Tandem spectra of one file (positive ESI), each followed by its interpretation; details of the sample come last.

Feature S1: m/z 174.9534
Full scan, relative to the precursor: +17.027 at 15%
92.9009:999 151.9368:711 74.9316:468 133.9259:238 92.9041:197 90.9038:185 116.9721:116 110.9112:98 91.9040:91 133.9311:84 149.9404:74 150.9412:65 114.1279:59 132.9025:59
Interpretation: Likely inorganic or metal-containing ion. Eluted at 2.0 min. Energy setting: 50.

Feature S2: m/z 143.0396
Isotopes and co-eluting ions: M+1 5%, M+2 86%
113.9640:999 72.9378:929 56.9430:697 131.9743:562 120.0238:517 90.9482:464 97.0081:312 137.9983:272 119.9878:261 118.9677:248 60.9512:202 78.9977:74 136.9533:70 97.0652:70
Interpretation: Not annotated. Eluted at 1.9 min. Energy setting: 50.

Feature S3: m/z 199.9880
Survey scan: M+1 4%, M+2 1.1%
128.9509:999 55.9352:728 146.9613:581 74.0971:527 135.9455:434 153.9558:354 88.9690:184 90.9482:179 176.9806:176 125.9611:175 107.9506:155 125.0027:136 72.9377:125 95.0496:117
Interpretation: Likely inorganic or metal-containing ion. Eluted at 1.8 min. Energy setting: 50.

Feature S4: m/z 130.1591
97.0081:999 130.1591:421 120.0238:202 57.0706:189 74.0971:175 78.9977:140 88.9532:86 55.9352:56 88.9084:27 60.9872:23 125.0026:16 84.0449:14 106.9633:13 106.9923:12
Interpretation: Tentative composition C8H20N+. Much of the strong signal is not assigned to this ion. The spectrum may be mixed. Eluted at 1.8 min. Energy setting: 50.

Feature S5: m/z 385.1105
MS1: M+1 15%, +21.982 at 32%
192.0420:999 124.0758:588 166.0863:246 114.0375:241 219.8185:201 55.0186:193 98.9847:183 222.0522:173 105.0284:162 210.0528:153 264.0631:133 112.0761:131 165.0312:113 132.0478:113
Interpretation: Unknown. Eluted at 1.9 min. Energy setting: 50.

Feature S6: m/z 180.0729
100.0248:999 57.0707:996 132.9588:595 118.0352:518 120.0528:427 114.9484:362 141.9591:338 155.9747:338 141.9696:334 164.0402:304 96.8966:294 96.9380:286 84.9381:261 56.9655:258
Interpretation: Losses from the precursor: C2H4O2 to 120.0528. Eluted at 2.0 min. Energy setting: 50.

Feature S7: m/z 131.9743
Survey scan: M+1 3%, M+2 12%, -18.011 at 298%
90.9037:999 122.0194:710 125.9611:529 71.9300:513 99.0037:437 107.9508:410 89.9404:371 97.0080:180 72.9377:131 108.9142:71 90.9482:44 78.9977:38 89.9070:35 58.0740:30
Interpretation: Likely inorganic or metal-containing ion. Eluted at 1.8 min. Energy setting: 50.

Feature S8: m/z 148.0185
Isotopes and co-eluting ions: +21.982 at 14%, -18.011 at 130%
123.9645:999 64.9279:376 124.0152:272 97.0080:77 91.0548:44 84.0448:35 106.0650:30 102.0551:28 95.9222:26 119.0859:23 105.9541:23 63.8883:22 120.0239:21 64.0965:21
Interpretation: Likely inorganic or metal-containing ion. Eluted at 2.0 min. Energy setting: 50.

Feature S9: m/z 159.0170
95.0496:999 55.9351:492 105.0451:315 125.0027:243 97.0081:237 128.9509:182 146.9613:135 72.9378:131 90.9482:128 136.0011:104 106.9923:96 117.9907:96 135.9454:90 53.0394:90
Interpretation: No annotation. The spectrum may be mixed. Eluted at 2.0 min. Energy setting: 50.

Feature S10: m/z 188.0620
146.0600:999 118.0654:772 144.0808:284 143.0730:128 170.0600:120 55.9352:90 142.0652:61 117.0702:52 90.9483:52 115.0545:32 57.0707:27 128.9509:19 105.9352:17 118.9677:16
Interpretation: No confident match or formula. The spectrum may be mixed. Eluted at 2.0 min. Energy setting: 50.

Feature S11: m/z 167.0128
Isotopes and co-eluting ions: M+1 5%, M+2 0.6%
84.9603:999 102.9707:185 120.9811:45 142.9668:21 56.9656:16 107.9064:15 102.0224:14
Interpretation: Probably not a sample metabolite as such: calcium adduct ion, CaC5H7N2O2+. Eluted at 1.8 min. Energy setting: 50.

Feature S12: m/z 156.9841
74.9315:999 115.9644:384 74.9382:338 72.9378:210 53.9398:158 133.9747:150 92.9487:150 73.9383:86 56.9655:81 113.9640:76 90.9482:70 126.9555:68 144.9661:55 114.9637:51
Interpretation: Likely inorganic or metal-containing ion. The spectrum may be mixed. Eluted at 1.8 min. Energy setting: 50.

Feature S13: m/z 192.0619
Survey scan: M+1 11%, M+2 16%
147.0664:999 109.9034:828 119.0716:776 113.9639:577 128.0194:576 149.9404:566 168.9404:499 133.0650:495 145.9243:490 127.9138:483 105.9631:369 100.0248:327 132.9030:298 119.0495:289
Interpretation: Unknown. Eluted at 2.0 min. Energy setting: 50.

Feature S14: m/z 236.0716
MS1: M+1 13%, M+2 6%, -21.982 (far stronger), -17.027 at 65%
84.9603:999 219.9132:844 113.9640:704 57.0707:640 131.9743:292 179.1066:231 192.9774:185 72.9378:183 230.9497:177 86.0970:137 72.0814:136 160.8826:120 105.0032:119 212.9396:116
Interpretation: Unassigned. Eluted at 1.8 min. Energy setting: 50.

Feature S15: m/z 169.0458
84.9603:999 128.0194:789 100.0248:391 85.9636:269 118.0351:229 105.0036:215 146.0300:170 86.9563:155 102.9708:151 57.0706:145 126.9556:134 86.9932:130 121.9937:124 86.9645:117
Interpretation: No annotation. The spectrum may be mixed. Eluted at 2.0 min. Energy setting: 50.

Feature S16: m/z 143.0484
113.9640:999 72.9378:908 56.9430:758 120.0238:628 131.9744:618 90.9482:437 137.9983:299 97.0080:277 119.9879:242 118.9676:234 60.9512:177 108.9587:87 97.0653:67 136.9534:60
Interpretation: No confident match or formula. The spectrum may be mixed. Eluted at 2.0 min. Energy setting: 50.

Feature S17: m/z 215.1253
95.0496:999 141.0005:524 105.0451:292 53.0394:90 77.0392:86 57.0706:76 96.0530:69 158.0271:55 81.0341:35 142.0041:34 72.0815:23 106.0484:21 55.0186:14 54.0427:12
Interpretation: Not annotated. The spectrum may be mixed. Eluted at 1.8 min. Energy setting: 50.

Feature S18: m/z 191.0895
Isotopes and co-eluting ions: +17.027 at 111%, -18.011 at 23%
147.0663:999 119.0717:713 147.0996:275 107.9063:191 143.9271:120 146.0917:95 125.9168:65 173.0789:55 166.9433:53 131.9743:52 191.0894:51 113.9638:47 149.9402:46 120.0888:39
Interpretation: Likely siloxane background ion. Eluted at 1.9 min. Energy setting: 50.

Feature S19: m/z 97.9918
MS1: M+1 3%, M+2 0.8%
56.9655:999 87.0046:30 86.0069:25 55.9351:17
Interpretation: Likely inorganic or metal-containing ion. This scan alone may not settle the call. Eluted at 2.0 min. Energy setting: 50.

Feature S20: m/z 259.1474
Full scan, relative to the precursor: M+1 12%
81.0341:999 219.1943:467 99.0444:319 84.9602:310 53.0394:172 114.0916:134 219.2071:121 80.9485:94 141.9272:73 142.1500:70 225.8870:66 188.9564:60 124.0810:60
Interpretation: Not annotated. Eluted at 1.9 min. Energy setting: 50.

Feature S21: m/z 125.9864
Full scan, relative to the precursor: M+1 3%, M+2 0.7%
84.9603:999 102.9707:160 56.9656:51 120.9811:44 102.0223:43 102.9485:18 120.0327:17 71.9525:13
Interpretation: Probably not a sample metabolite as such: calcium adduct ion, CaC3H4NO2+. Eluted at 2.0 min. Energy setting: 50.

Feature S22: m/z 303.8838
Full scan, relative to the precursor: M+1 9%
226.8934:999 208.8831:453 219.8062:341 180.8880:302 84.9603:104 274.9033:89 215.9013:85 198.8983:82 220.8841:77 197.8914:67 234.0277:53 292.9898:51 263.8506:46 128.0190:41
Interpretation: Likely inorganic or metal-containing ion. Eluted at 1.8 min. Energy setting: 50.

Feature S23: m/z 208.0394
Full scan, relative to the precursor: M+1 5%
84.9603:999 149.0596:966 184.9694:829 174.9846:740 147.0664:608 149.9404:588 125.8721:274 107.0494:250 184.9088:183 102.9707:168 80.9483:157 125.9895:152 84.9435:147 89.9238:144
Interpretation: Likely inorganic or metal-containing ion. Eluted at 1.9 min. Energy setting: 50.

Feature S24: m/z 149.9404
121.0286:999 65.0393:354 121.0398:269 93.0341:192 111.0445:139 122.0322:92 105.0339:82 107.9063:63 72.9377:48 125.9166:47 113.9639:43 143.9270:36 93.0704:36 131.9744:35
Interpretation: No annotation. The spectrum may be mixed. Eluted at 2.0 min. Energy setting: 50.

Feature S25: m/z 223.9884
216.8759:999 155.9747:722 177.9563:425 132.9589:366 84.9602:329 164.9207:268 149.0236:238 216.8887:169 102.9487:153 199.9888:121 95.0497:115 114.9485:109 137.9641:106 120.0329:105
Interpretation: Likely inorganic or metal-containing ion. Eluted at 1.8 min. Energy setting: 50.

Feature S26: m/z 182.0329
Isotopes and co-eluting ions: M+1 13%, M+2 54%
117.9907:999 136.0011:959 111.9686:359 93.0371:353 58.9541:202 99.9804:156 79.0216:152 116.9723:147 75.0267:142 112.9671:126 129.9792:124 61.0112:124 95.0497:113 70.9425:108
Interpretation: Not annotated. Eluted at 1.9 min. Energy setting: 50.

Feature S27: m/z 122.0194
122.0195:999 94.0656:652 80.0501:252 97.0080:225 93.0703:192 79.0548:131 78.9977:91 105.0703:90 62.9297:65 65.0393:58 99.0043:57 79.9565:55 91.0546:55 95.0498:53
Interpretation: Unknown. The spectrum may be mixed. Eluted at 1.9 min. Energy setting: 50.

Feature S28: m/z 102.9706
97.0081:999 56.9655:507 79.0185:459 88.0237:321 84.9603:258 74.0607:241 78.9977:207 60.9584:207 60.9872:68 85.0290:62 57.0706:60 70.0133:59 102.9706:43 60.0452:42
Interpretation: Losses from the precursor: CH2O2 to 56.9655. The spectrum may be mixed. Eluted at 1.8 min. Energy setting: 50.

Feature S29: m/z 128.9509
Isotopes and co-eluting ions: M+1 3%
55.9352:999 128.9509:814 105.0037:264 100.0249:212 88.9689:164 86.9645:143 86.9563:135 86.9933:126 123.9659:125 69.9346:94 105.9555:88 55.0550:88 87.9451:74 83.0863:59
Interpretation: Likely inorganic or metal-containing ion. This scan alone may not settle the call. Eluted at 2.0 min. Energy setting: 50.

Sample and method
MS platform: Thermo Q Exactive HF hybrid Orbitrap
This injection: run type: pooled QC; material: Phytoplankton
Data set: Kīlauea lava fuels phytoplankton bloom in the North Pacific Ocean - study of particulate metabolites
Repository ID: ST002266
